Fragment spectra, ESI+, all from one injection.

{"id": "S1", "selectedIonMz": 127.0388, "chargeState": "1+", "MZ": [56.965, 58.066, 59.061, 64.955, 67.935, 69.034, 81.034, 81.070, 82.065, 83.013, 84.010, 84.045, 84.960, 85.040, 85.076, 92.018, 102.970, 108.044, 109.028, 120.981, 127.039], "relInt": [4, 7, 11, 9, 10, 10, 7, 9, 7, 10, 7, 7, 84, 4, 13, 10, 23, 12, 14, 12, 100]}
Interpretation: Tentative composition C6H7O3+. tR 6.9 min.

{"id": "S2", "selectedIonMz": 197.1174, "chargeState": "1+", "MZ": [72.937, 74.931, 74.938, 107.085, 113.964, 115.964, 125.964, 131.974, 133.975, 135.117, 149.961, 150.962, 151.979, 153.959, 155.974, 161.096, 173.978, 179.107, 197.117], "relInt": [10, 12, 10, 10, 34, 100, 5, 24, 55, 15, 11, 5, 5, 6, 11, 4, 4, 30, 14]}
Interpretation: Composition C11H17O3+; not identified further. Much of the strong signal is not assigned to this ion. tR 7.0 min.

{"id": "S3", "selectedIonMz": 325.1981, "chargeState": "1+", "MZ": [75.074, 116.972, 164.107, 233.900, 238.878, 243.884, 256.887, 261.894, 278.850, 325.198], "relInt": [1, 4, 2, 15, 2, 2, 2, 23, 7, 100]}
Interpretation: Composition C16H30NaO5+; not identified further. Another ion of the same compound would help confirm this. tR 7.0 min.

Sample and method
Acquired on: Q Exactive
Run type: blank
Method: C18 RP-UHPLC Q Exactive positive
Title: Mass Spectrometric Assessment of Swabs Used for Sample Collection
